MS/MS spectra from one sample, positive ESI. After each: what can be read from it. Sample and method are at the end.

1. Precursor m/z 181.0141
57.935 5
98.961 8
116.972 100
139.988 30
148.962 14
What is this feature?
Likely inorganic or metal-containing ion. Observed at 9.4 min.

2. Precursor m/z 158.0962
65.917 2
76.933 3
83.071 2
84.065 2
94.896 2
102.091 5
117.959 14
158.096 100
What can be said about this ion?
Likely inorganic or metal-containing ion. This scan alone may not settle the call. Observed at 9.4 min.

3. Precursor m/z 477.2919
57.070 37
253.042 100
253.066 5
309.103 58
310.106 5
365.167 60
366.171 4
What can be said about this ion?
Ion formula probably C28H43FO3P+. Observed at 9.4 min.
Annotated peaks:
  m/z 57.070 C4H9+
  m/z 365.167 C20H27FO3P+
Possible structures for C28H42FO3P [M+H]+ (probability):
  CC(C)(C)c1ccc(OP(=O)(F)Oc2ccc(C(C)(C)C)cc2C(C)(C)C)c(C(C)(C)C)c1, p=49%
  something else, p=51%

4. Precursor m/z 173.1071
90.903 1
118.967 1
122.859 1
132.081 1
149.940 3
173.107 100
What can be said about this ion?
The ion is C11H13N2+. This scan alone may not settle the call. Observed at 9.5 min.

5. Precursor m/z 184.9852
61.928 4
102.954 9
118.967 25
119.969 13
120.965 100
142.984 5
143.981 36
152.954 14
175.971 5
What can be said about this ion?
Likely inorganic or metal-containing ion. Observed at 9.5 min.

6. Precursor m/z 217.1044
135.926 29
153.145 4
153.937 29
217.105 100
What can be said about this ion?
Likely inorganic or metal-containing ion. This scan alone may not settle the call. Observed at 9.5 min.

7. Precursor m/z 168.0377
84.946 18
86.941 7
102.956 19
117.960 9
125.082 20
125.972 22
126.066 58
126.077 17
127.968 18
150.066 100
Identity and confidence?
Likely inorganic or metal-containing ion. This scan alone may not settle the call. Observed at 9.5 min.

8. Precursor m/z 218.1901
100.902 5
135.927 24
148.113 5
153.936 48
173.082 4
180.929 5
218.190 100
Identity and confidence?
Ion formula probably C15H24N+. This scan alone may not settle the call. Observed at 9.5 min.

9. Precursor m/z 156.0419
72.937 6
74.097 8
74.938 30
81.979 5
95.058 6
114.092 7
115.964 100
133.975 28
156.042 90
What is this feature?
Likely inorganic or metal-containing ion. Observed at 9.5 min.

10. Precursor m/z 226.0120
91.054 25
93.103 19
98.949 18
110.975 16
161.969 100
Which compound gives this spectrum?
Likely inorganic or metal-containing ion. Observed at 9.5 min.

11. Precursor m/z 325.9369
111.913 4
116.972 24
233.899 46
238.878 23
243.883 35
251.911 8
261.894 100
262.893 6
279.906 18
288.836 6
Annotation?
Likely inorganic or metal-containing ion. Observed at 9.6 min.

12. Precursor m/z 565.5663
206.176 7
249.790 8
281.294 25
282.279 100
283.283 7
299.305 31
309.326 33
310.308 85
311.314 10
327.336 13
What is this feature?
Ion formula probably C36H73N2O2+. The call may need more than this one scan. Observed at 9.6 min.
Annotated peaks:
  m/z 281.294 C18H37N2+
  m/z 282.279 C18H36NO+
  m/z 299.305 C18H39N2O+
  m/z 309.326 C20H41N2+
  m/z 327.336 C20H43N2O+
Possible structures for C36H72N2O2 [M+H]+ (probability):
  N-[2-(hexadecanoylamino)ethyl]octadecanamide, CCCCCCCCCCCCCCCCCC(=O)NCCNC(=O)CCCCCCCCCCCCCCC, p=11%
  CCCCCCCCCCCCCCCC(=O)NCCN(CC)C(=O)CCCCCCCCCCCCCCC (in silico), p=5%
  something else, p=84%

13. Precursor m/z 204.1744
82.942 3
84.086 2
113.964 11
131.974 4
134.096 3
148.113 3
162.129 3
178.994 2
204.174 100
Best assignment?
Ion formula probably C14H22N+. This scan alone may not settle the call. Observed at 9.6 min.

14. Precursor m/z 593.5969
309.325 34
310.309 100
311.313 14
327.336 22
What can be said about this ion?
Likely CCCCCCCCCCCCCCCCCC(=O)NCCNC(=O)CCCCCCCCCCCCCCCCC or a close isomer (C38H76N2O2, [M+H]+). Class: Fatty Acyls. Observed at 9.7 min.
Annotated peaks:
  m/z 309.325 C20H41N2+
  m/z 310.309 C20H40NO+
  m/z 327.336 C20H43N2O+
Possible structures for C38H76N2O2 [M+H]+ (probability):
  CCCCCCCCCCCCCCCCCC(=O)NCCNC(=O)CCCCCCCCCCCCCCCCC, p=75%
  something else, p=25%

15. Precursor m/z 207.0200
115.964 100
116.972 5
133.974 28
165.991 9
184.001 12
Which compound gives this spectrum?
Likely inorganic or metal-containing ion. This scan alone may not settle the call. Observed at 9.7 min.

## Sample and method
Organism or sample type: Rattus
Mass spectrometer: Q Exactive
Preparation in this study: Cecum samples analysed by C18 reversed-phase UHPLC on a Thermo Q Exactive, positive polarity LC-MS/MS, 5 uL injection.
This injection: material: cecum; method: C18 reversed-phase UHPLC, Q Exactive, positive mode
Dataset: SEED - Rat Cecum
